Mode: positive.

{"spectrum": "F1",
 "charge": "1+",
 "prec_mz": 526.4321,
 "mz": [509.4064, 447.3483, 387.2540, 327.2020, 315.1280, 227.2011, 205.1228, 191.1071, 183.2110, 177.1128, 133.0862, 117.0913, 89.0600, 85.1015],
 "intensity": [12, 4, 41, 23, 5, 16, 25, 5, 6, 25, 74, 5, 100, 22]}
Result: Fragments with one fitting formula: 133.0862 C6H13O3+, 89.0600 C4H9O2+, 85.1015 C6H13+. Commonly read as 133.0862 (polyethylene glycol unit), 89.0600 (polyethylene glycol unit), though other structures fit. Formula: undetermined. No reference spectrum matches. Elutes at 658 s.

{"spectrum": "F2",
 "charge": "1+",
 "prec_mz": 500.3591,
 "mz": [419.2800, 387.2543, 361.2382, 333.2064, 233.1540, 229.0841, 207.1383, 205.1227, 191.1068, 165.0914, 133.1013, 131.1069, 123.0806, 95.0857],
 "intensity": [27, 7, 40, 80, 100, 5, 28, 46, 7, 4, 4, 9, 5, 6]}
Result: Fragments with one fitting formula: 131.1069 C7H15O2+, 123.0806 C8H11O+, 95.0857 C7H11+. Formula: undetermined. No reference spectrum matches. Elutes at 658 s.

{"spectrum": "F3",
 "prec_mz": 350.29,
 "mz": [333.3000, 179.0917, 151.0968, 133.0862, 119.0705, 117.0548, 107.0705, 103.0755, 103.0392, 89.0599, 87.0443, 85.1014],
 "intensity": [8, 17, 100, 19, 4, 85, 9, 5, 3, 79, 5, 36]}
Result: Fragments with one fitting formula: 151.0968 C6H15O4+, 133.0862 C6H13O3+, 117.0548 C5H9O3+, 107.0705 C4H11O3+, 103.0755 C5H11O2+, 89.0599 C4H9O2+, 85.1014 C6H13+. Commonly read as 133.0862 (polyethylene glycol unit), 89.0599 (polyethylene glycol unit), though other structures fit. Formula: undetermined. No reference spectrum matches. Elutes at 661 s.

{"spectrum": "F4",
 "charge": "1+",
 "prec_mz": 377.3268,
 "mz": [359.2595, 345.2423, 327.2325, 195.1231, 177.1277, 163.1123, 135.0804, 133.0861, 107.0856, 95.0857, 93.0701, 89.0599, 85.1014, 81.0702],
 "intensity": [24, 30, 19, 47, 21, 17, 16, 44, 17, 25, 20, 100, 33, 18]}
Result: Fragments with one fitting formula: 163.1123 C11H15O+, 135.0804 C9H11O+, 133.0861 C6H13O3+, 107.0856 C8H11+, 95.0857 C7H11+, 93.0701 C7H9+, 89.0599 C4H9O2+, 85.1014 C6H13+, 81.0702 C6H9+. Commonly read as 133.0861 (polyethylene glycol unit), 89.0599 (polyethylene glycol unit), though other structures fit. Formula: undetermined. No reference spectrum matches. Elutes at 657 s.

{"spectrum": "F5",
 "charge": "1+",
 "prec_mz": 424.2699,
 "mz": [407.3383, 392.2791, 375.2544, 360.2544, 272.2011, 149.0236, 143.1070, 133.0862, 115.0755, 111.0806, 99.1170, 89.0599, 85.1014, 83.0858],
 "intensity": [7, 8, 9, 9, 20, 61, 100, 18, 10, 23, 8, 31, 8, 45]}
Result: Fragments with one fitting formula: 143.1070 C8H15O2+, 133.0862 C6H13O3+, 115.0755 C6H11O2+, 111.0806 C7H11O+, 99.1170 C7H15+, 89.0599 C4H9O2+, 85.1014 C6H13+, 83.0858 C6H11+. Commonly read as 133.0862 (polyethylene glycol unit), 89.0599 (polyethylene glycol unit), though other structures fit. Formula: undetermined. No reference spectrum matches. Elutes at 656 s.

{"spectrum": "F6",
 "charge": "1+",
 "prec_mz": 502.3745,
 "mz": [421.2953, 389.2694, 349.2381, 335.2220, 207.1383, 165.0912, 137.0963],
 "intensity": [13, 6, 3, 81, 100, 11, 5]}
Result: Fragments with one fitting formula: 137.0963 C9H13O+. Formula: undetermined. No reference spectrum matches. Elutes at 662 s.

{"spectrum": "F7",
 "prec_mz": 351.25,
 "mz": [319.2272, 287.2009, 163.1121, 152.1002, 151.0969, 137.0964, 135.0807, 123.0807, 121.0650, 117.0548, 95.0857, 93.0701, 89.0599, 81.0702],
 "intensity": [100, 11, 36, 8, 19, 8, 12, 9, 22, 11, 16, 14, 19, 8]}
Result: Fragments with one fitting formula: 151.0969 C6H15O4+, 137.0964 C9H13O+, 135.0807 C9H11O+, 123.0807 C8H11O+, 121.0650 C8H9O+, 117.0548 C5H9O3+, 95.0857 C7H11+, 93.0701 C7H9+, 89.0599 C4H9O2+, 81.0702 C6H9+. Commonly read as 89.0599 (polyethylene glycol unit), though other structures fit. Formula: undetermined. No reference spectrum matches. Elutes at 661 s.

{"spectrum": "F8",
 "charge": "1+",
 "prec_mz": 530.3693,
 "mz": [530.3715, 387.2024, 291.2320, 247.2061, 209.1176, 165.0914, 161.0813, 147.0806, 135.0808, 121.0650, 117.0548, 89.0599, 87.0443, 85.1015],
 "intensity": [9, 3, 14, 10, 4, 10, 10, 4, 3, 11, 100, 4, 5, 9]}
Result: Fragments with one fitting formula: 165.0914 C10H13O2+, 161.0813 C7H13O4+, 121.0650 C8H9O+, 117.0548 C5H9O3+, 87.0443 C4H7O2+, 85.1015 C6H13+. Formula: undetermined. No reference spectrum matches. Elutes at 656 s.

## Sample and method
Source given for the study: environmental samples
Acquired on: Q Exactive
Setting: coral reef, Moorea
Material: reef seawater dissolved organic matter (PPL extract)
Extract: solid-phase extraction (PPL)
Title: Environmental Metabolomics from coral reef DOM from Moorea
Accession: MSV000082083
